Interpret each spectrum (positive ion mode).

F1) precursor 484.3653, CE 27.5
57.0708	11	C4H9+
67.0551	17	C5H7+
79.0549	10	C6H7+
81.0706	14	C6H9+
85.1018	14	C6H13+
91.0549	11	C7H7+
93.0704	10	C7H9+
95.0862	10	C7H11+
105.0703	16	C8H9+
113.0965	17	C7H13O+
133.1013	13	C10H13+
165.1276	18	C11H17O+
277.2164	58	C18H29O2+
295.2268	100	C18H31O3+ loss of C9H19NO3
Interpretation: Ion formula probably C27H50NO6+.

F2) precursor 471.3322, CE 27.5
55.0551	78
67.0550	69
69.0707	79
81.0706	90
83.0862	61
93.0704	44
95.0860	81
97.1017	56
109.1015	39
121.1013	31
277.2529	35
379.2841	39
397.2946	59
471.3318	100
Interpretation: Fragments with one fitting formula: 121.1013 C9H13+, 109.1015 C8H13+, 97.1017 C7H13+, 95.0860 C7H11+, 93.0704 C7H9+. No confident formula. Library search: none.

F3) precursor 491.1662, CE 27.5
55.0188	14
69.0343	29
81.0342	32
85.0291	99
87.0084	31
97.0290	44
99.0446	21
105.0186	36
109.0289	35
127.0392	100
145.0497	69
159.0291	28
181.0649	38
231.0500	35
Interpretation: Fragments with one fitting formula: 159.0291 C6H7O5+, 145.0497 C6H9O4+, 127.0392 C6H7O3+, 109.0289 C6H5O2+, 105.0186 C3H5O4+, 99.0446 C5H7O2+, 97.0290 C5H5O2+. No confident formula. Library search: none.

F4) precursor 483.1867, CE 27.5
69.0707	14	C5H9+
79.0550	16	C6H7+
97.0654	39	C6H9O+
133.1013	9	C10H13+
161.0233	8	C9H5O3+
163.0392	29	C9H7O3+
173.0236	68
191.0341	9	C10H7O4+
215.0703	63	C13H11O3+
241.0861	36	C15H13O3+
259.0967	63	C15H15O4+
273.1122	100	C16H17O4+
291.1225	8	C16H19O5+ loss of C7H12O6
465.2092	13
Interpretation: C23H31O11+; most likely C23H30O11 as [M+H]+. No structure assigned. Confidence 0.75.

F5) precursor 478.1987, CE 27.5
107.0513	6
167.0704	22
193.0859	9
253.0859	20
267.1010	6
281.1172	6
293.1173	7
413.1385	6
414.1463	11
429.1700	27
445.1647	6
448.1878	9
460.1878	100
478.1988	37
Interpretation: Neutral losses: H2O to 460.1878. Ranked ion formulas (unconfirmed): C24H33NO7P+ (90% of fragment height); C29H29NNaO4+ (90% of fragment height); C26H28N3O6+ (90% of fragment height). If right, neutral C24H32NO7P, [M+H]+. Assuming C24H33NO7P+: main product ions: 460.1878 C24H31NO6P+, 448.1878 C23H31NO6P+, 414.1463 C22H25NO5P+, 293.1173 C19H17O3+, 281.1172 C18H17O3+, 267.1010 C17H15O3+, 253.0859 C16H13O3+, 193.0859 C11H13O3+, 167.0704 C9H11O3+. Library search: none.

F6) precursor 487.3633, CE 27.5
55.0551	54	C4H7+
57.0708	42	C4H9+
67.0551	67	C5H7+
69.0707	74	C5H9+
81.0706	85	C6H9+
83.0862	60	C6H11+
95.0861	78	C7H11+
97.1017	41	C7H13+
109.1016	40	C8H13+
121.1014	38	C9H13+
357.2997	100	C21H41O4+ loss of C6H10O3
395.3156	54	C24H43O4+ loss of C3H8O3
413.3260	71	C24H45O5+ loss of C3H6O2
487.3629	92	C27H51O7+ (precursor)
Interpretation: Ion formula probably C27H51O7+. Confidence 0.63.

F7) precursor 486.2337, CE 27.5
69.0343	5	C4H5O+
70.0658	9	C4H8N+
71.0500	3	C4H7O+
86.0972	3	C5H12N+
111.0808	13	C7H11O+
122.0968	3	C8H12N+
164.1436	4	C11H18N+
182.1179	4	C10H16NO2+
308.1859	5	C17H26NO4+ loss of C6H10O6
326.1965	2	C17H28NO5+ loss of C6H8O5
406.2220	3	C22H32NO6+ loss of CH4O4
450.2130	4	C23H32NO8+ loss of 2 H2O
468.2226	16	C23H34NO9+ loss of H2O
486.2334	100	C23H36NO10+ (precursor)
Interpretation: Ion formula probably C23H36NO10+. Confidence 0.84.
Candidates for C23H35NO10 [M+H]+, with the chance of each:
CCC(C)(O)C1(O)C(=O)OC2CCN3CC=C(COC(=O)C(O)(C(C)C)C(C)OC(=O)C1O)C23 0.14
other 0.86

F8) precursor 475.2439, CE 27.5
162.0921	2
174.0915	3
175.0991	6
188.1068	3
200.1071	4	C13H14NO+
204.1026	2
256.1328	4
274.1438	91	C16H20NO3+
275.1488	3
302.1388	76	C17H20NO4+ loss of C8H15NO3
303.1442	4
430.1861	100	C23H28NO7+ loss of C2H7N
431.1902	4
Interpretation: Ion formula probably C25H35N2O7+. Confidence 0.62.

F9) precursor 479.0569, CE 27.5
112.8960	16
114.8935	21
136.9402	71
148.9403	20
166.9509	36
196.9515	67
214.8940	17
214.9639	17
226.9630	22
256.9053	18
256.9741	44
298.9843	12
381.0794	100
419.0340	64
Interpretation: Likely inorganic or metal-containing ion. Confidence 0.80.

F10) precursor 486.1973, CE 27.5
86.0971	100	C5H12N+
117.0337	4	C8H5O+
132.1020	75	C6H14NO2+
135.0441	7	C8H7O2+
145.0285	6	C9H5O2+
163.0390	89	C9H7O3+
215.1000	3
328.1827	3
Interpretation: C22H32NO11+; most likely C22H31NO11 as [M+H]+. No structure assigned. Confidence 0.74.

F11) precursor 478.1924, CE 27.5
123.0444	5	C7H7O2+
167.0705	100	C9H11O3+
278.1750	2
Interpretation: [M+NH4]+ of C20H28O12; a weak lead is COc1cc(C(C)=O)ccc1OC1OC(COC2OCC(O)C(O)C2O)C(O)C(O)C1O or something close to it. Class: Organooxygen compounds. Confidence 0.69.

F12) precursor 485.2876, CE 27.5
55.0550	3
57.0343	8	C3H5O+
57.0708	22	C4H9+
67.0550	7	C5H7+
69.0706	4	C5H9+
71.0863	16	C5H11+
81.0705	6	C6H9+
83.0862	5	C6H11+
85.1019	7	C6H13+
95.0860	10	C7H11+
98.9848	5	H4O4P+
109.1016	4	C8H13+
148.9974	3
313.2736	100	C19H37O3+ loss of C3H9O6P
Interpretation: Tentatively the lipid LPG 16:0 (C22H45O9P, [M+H]+). Confidence 0.67.

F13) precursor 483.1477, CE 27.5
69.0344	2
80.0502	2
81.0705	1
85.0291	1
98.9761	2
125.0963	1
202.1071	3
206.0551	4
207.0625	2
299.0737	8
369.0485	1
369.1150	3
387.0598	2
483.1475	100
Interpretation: Fragments with one fitting formula: 125.0963 C8H13O+, 85.0291 C4H5O2+. No confident formula. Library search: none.

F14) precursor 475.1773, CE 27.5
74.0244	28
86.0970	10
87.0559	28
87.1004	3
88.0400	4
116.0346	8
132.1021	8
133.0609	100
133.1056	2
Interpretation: Fragments with one fitting formula: 132.1021 C6H14NO2+, 116.0346 C4H6NO3+, 87.0559 C3H7N2O+, 86.0970 C5H12N+. Ranked ion formulas (unconfirmed): C16H31N2O14+ (67% of fragment height). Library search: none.

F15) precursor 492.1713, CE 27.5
61.0293	9	C2H5O2+
69.0343	30	C4H5O+
81.0342	21	C5H5O+
85.0291	100	C4H5O2+
87.0447	22	C4H7O2+
97.0290	34	C5H5O2+
109.0288	15	C6H5O2+
115.0394	74	C5H7O3+
127.0392	54	C6H7O3+
133.0497	26	C5H9O4+
145.0497	76	C6H9O4+
163.0605	9	C6H11O5+
259.0813	21	C11H15O7+
277.0921	12	C11H17O8+
Interpretation: C20H30NO13+; most likely C20H26O13 as [M+NH4]+. No structure assigned. Confidence 0.85.

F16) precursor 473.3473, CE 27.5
55.0551	46	C4H7+
57.0344	33	C3H5O+
57.0708	40	C4H9+
67.0550	53	C5H7+
69.0707	72	C5H9+
81.0706	69	C6H9+
83.0862	52	C6H11+
95.0860	70	C7H11+
97.1017	34	C7H13+
121.1015	36	C9H13+
343.2842	100	C20H39O4+ loss of C6H10O3
381.3000	52	C23H41O4+ loss of C3H8O3
399.3104	57	C23H43O5+ loss of C3H6O2
473.3476	59	C26H49O7+ (precursor)
Interpretation: Ion formula probably C26H49O7+. Confidence 0.67.

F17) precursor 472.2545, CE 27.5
55.0187	4	C3H3O+
55.0551	13	C4H7+
69.0343	9	C4H5O+
83.0498	13	C5H7O+
97.0653	4	C6H9O+
125.0599	7	C7H9O2+
125.0963	45	C8H13O+
153.0911	35	C9H13O2+
171.1017	5	C9H15O3+
192.1019	3	C11H14NO2+
220.1333	9	C13H18NO2+
266.1384	6	C14H20NO4+
454.2438	11	C23H36NO8+ loss of H2O
472.2541	100	C23H38NO9+ (precursor)
Interpretation: Ion formula probably C23H38NO9+. Confidence 0.79.

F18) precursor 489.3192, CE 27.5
93.0706	1	C7H9+
95.0861	1	C7H11+
120.9661	1
169.1000	1
195.0990	1	C9H16NaO3+
317.2087	4	C18H30NaO3+ loss of C9H16O3
434.4180	1
467.8430	1
489.3186	100	C27H46NaO6+ (precursor)
Interpretation: Ion formula probably C27H46NaO6+. Confidence 0.52.

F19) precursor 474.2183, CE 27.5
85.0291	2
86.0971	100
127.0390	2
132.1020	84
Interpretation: Fragments with one fitting formula: 132.1020 C6H14NO2+, 86.0971 C5H12N+. Ranked ion formulas (unconfirmed): C18H36NO13+ (83% of fragment height). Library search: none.

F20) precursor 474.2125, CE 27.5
69.0343	16	C4H5O+
81.0706	16	C6H9+
133.1012	11	C10H13+
137.0598	18	C8H9O2+
150.0916	9	C9H12NO+
166.0865	8	C9H12NO2+
171.0805	6	C12H11O+
173.0966	7	C12H13O+
191.1429	7	C13H19O+
226.1070	8	C11H16NO4+
238.1071	25	C12H16NO4+
249.1122	28	C14H17O4+
414.1908	16	C23H28NO6+ loss of C2H4O2
474.2126	100	C25H32NO8+ (precursor)
Interpretation: C25H32NO8+; most likely C25H31NO8 as [M+H]+. No structure assigned. Confidence 0.83.

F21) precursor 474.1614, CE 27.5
61.0293	9	C2H5O2+
69.0343	28	C4H5O+
73.0291	9	C3H5O2+
81.0342	18	C5H5O+
85.0291	100	C4H5O2+
87.0446	15	C4H7O2+
91.0396	9	C3H7O3+
97.0289	26	C5H5O2+
109.0288	12	C6H5O2+
115.0393	54	C5H7O3+
127.0391	47	C6H7O3+
133.0497	23	C5H9O4+
145.0496	85	C6H9O4+
259.0806	15	C11H15O7+
Interpretation: C20H28NO12+; most likely C20H24O12 as [M+NH4]+. No structure assigned. Confidence 0.82.

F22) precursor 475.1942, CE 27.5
81.0342	1	C5H5O+
85.0292	1	C4H5O2+
91.0550	1	C7H7+
97.0290	1	C5H5O2+
127.0394	1	C6H7O3+
149.0600	1	C9H9O2+
203.0535	1	C6H12NaO6+
227.1064	4	C15H15O2+
255.1389	1	C17H19O2+
313.1393	1
341.1220	1
431.1682	1	C21H28NaO8+ loss of C2H4O
457.1836	1	C23H30NaO8+ loss of H2O
475.1942	100	C23H32NaO9+ (precursor)
Interpretation: Ion formula probably C23H32NaO9+. Confidence 0.75.

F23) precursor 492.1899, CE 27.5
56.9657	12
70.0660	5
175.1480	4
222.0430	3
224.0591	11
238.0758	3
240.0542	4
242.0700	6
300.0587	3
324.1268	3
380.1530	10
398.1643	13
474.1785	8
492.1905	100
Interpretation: Neutral losses: H2O to 474.1785. No confident formula. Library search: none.

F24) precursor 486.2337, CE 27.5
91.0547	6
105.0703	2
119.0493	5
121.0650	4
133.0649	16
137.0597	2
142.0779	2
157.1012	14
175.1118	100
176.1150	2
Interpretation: Ranked ion formulas (unconfirmed): C23H36NO10+ (83% of fragment height). If right, neutral C23H32O10, [M+NH4]+. Assuming C23H36NO10+: assigned ions: 175.1118 C12H15O+, 157.1012 C12H13+, 133.0649 C9H9O+, 119.0493 C8H7O+, 91.0547 C7H7+. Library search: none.

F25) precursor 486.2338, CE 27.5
107.0496	88	C7H7O+
111.0444	20	C6H7O2+
123.0810	12	C8H11O+
137.0961	12	C9H13O+
147.0807	15	C10H11O+
149.0961	14	C10H13O+
159.0805	21	C11H11O+
165.0913	29	C10H13O2+
229.1219	23	C15H17O2+
243.1383	55	C16H19O2+
253.1235	15
271.1330	100
289.1433	22	C17H21O4+ loss of C6H15NO6
442.2440	16	C22H36NO8+ loss of CO2
Interpretation: C23H36NO10+; most likely C23H32O10 as [M+NH4]+. No structure assigned. Confidence 0.97.

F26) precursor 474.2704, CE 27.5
69.0344	9	C4H5O+
70.0659	7	C4H8N+
84.0816	4	C5H10N+
111.0808	4	C7H11O+
153.0912	5	C9H13O2+
155.0856	5	C12H11+
173.0962	8	C12H13O+
195.0114	6
294.2065	5	C17H28NO3+ loss of C6H12O6
312.2168	9	C17H30NO4+ loss of C6H10O5
336.2169	14	C19H30NO4+ loss of C4H10O5
366.2274	7	C20H32NO5+ loss of C3H8O4
456.2599	7	C23H38NO8+ loss of H2O
474.2698	100	C23H40NO9+ (precursor)
Interpretation: Ion formula probably C23H40NO9+. Confidence 0.80.

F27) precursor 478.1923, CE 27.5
61.0292	4
69.0343	8	C4H5O+
81.0342	5	C5H5O+
85.0290	34	C4H5O2+
91.0547	5	C7H7+
97.0289	10	C5H5O2+
109.0287	3
115.0393	6	C5H7O3+
123.0442	5	C7H7O2+
127.0390	10	C6H7O3+
137.0597	28	C8H9O2+
145.0495	19	C6H9O4+
163.0602	6	C6H11O5+
167.0703	100	C9H11O3+
Interpretation: [M+NH4]+ of C20H28O12; a weak lead is COc1cc(C(C)=O)ccc1OC1OC(COC2OCC(O)C(O)C2O)C(O)C(O)C1O or something close to it. Class: Organooxygen compounds. Confidence 0.69.

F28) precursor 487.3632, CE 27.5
55.0551	22	C4H7+
57.0708	100	C4H9+
67.0550	16	C5H7+
81.0705	9	C6H9+
83.0861	7	C6H11+
97.1017	17	C7H13+
109.1016	9	C8H13+
125.0963	11	C8H13O+
127.1119	30	C8H15O+
148.9974	9
201.1484	22	C11H21O3+
325.2372	33	C19H33O4+ loss of C8H18O3
327.2528	51	C19H35O4+ loss of C8H16O3
343.2477	10	C19H35O5+ loss of C8H16O2
Interpretation: Ion formula probably C27H51O7+.

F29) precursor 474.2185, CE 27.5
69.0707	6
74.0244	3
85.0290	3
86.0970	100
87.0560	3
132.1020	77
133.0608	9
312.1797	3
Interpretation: Fragments with one fitting formula: 132.1020 C6H14NO2+, 86.0970 C5H12N+. Ranked ion formulas (unconfirmed): C18H36NO13+ (72% of fragment height). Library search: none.

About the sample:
Organism listed for the study: Stemona japonica
Instrument: Q Exactive
Project: Reference metabolome of Stemona japonica, several tissues, redundant spectra removed
